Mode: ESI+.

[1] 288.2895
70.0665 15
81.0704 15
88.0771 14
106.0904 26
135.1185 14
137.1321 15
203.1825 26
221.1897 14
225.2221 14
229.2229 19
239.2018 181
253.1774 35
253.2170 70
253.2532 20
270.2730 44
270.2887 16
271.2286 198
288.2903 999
Ion formula probably C17H38NO2+. The call may need more than this one scan. Eluted at 79 s.

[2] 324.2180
59.0669 19
93.0356 29
101.0611 23
139.0190 57
149.0225 493 C8H5O3+
176.1177 20
181.0831 27
205.0854 319
223.1001 45
223.1115 23
239.1667 31
279.0919 59
279.1578 544 C16H23O4+ loss of C2H7N
289.1669 26
289.2245 69
307.2306 35
307.2501 35
324.2177 999 C18H30NO4+ precursor
Ion formula probably C18H30NO4+. The call may need more than this one scan. Eluted at 79 s.

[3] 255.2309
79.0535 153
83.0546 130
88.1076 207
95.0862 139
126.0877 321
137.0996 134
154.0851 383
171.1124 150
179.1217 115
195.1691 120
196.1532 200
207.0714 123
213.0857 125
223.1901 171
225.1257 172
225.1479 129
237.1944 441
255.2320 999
Ion formula probably C16H31O2+. This scan alone may not settle the call. Eluted at 81 s.

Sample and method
Sample origin: Mus musculus
Treatment: BSA (control)
Method: QTOF positive mode
Material: macrophages
Genotype: RAGE knockout
Dataset: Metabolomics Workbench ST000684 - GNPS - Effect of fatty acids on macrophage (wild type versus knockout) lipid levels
